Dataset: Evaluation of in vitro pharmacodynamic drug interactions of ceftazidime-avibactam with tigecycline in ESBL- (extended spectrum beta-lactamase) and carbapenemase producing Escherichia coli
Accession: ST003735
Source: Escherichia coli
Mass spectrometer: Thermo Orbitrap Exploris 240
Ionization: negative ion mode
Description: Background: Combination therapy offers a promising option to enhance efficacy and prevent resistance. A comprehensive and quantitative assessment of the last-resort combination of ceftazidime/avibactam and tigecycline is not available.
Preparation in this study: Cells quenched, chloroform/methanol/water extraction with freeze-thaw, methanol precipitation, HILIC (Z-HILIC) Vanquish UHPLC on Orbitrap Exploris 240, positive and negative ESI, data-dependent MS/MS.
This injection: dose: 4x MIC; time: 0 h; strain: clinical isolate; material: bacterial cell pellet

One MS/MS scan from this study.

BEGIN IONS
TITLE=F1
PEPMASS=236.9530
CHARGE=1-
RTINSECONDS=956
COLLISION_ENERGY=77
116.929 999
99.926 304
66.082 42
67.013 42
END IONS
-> Reads as inorganic or metal-containing ion. This scan alone may not settle the call.
